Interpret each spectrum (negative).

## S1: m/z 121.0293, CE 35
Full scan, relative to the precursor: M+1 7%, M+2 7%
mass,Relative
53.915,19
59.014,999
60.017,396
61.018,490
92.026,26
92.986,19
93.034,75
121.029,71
Ion C7H5O2-, likely [M-H]- of C7H6O2; structure open. RT 15.5 min.

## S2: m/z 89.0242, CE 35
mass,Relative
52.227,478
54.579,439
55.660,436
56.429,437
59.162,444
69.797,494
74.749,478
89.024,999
Ion formula probably C3H5O3-. Possibly formed in the source. Much of the strong signal is not assigned to this ion. RT 15.5 min.

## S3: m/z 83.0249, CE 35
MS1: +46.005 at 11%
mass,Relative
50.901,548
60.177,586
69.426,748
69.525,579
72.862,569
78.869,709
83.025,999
Ion formula probably C3H3N2O-. A better scan would help confirm this. Much of the strong signal is not assigned to this ion. RT 15.5 min.

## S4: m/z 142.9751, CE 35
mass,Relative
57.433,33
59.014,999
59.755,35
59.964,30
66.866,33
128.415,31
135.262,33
Ion formula probably C2H4ClO5-. Another ion of the same compound would help confirm this. Estimated probability 0.78. The spectrum may be mixed. RT 15.5 min.

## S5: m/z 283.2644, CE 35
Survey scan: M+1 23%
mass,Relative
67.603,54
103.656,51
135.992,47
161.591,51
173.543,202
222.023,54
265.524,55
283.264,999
Ion formula probably C18H35O2-. A better scan would help confirm this. RT 15.5 min.

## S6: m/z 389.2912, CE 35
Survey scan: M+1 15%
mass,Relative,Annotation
51.226,71,
51.331,73,
52.315,54,
59.014,999,C2H3O2-
61.111,69,
61.805,58,
62.383,65,
64.633,61,
68.177,63,
91.409,58,
147.799,67,
173.529,82,
173.540,241,
173.565,93,
304.629,76,
The ion is C21H41O6-. A better scan would help confirm this. Estimated probability 0.95. RT 15.5 min.

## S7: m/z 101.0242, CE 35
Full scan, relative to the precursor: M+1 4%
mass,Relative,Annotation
59.013,999,C2H3O2-
62.768,453,
The ion is C4H5O3-. A better scan would help confirm this. Estimated probability 0.94. RT 15.5 min.

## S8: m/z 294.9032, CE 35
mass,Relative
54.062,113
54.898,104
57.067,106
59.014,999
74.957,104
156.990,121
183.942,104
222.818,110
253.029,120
Probably not a sample metabolite as such: salt cluster ion, C4H6O8ClK2-. A better scan would help confirm this. Estimated probability 0.95. RT 15.5 min.

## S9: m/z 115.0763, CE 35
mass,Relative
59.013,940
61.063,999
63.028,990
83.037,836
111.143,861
The ion is C6H11O2-. A better scan would help confirm this. Much of the strong signal is not assigned to this ion. The spectrum may be mixed. RT 15.5 min.

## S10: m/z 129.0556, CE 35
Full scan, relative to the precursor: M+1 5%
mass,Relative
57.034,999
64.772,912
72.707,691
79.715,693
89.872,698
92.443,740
The ion is C6H9O3-. A better scan would help confirm this. Much of the strong signal is not assigned to this ion. RT 15.6 min.

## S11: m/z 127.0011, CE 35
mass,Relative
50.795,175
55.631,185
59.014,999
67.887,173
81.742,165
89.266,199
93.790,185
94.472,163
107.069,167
Ion formula probably C3H4NaO4-. Another ion of the same compound would help confirm this. Much of the strong signal is not assigned to this ion. RT 15.6 min.

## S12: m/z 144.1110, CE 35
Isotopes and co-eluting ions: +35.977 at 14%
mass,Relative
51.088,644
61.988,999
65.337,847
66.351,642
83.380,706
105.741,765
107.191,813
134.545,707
Ion formula probably C8H15O2-. What was isolated is the M+1 isotope of that ion. RT 15.6 min.

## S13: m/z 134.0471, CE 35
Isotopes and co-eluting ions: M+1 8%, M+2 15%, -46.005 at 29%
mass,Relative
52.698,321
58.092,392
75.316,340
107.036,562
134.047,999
The ion is C5H4N5-. A better scan would help confirm this. RT 15.6 min.

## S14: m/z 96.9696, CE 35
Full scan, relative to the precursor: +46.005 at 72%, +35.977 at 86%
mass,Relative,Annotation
57.931,115,
60.993,999,CHO3-
73.244,103,
78.959,635,CClO2-
Ion formula probably CH2ClO3-. A better scan would help confirm this. Estimated probability 0.83. RT 15.6 min.

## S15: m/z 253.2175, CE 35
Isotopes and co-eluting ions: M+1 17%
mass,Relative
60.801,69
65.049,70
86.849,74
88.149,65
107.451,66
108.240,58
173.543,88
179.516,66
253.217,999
Ion formula probably C16H29O2-. A better scan would help confirm this. RT 15.6 min.

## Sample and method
Organism or sample type: Vibrio cholerae
Acquired on: Thermo Fusion Orbitrap
Material: bacterial cells
Strain: N16961 background
Method: hilic neg
This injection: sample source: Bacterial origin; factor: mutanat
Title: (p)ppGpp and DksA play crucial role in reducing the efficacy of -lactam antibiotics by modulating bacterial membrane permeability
